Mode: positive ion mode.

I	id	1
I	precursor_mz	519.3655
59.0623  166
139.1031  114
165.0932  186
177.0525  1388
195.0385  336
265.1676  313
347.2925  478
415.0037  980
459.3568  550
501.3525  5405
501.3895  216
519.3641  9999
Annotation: Candidate ion formulas, none certain: C26H51N2O8+, score 0.44. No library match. Observed at 4.3 min.

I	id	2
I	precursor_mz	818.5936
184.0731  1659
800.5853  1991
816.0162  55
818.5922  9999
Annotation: Ion C44H85NO10P+, likely [M+H]+ of C44H84NO10P; structure open. Class: Glycerophospholipids. Observed at 4.3 min.
Peak assignments: 184.0731 C5H15NO4P+; 800.5853 C44H83NO9P+ (loss of H2O); 818.5922 C44H85NO10P+ (precursor)

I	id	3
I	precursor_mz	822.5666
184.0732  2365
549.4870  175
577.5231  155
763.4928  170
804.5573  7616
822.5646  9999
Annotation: Ion C46H81NO9P+, likely [M+H]+ of C46H80NO9P; structure open. Class: Glycerophospholipids. Observed at 4.4 min.
Peak assignments: 184.0732 C5H15NO4P+; 804.5573 C46H79NO8P+ (loss of H2O); 822.5646 C46H81NO9P+ (precursor)

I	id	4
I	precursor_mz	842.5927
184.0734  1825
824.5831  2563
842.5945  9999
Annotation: A weak lead: PC O-38:5;O3, C46H84NO10P, [M+H]+. Observed at 4.6 min.
Peak assignments: 184.0734 C5H15NO4P+; 824.5831 C46H83NO9P+ (loss of H2O); 842.5945 C46H85NO10P+ (precursor)

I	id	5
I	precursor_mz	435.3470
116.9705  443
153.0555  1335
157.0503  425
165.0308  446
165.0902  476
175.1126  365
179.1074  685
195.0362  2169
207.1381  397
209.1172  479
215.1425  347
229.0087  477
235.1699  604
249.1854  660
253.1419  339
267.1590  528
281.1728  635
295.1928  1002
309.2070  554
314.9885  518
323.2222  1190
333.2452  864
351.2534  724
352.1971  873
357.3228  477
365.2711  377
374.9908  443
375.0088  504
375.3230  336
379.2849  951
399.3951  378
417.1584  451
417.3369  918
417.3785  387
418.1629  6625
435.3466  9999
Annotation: Tentative composition C27H47O4+. Observed at 4.6 min.

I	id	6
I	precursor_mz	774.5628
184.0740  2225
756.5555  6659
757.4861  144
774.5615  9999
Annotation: Probably PC 34:2;O, C42H80NO9P, as [M+H]+. Observed at 4.4 min.
Peak assignments: 184.0740 C5H15NO4P+; 756.5555 C42H79NO8P+ (loss of H2O); 774.5615 C42H81NO9P+ (precursor)

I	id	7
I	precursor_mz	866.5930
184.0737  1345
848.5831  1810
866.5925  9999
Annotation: Ion C48H85NO10P+, likely [M+H]+ of C48H84NO10P; structure open. Observed at 4.4 min.
Peak assignments: 184.0737 C5H15NO4P+; 848.5831 C48H83NO9P+ (loss of H2O); 866.5925 C48H85NO10P+ (precursor)

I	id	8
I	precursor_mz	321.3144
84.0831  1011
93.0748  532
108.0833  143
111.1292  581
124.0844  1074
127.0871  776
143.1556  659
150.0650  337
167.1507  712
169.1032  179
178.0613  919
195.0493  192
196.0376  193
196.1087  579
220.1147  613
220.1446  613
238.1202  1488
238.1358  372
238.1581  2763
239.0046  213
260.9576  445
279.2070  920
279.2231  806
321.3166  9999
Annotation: Tentative composition C22H41O+. This scan alone may not settle the call. Observed at 4.6 min.

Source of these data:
Source given for the study: Homo sapiens/Rattus norvegicus
Method: QTOF positive mode
Dataset: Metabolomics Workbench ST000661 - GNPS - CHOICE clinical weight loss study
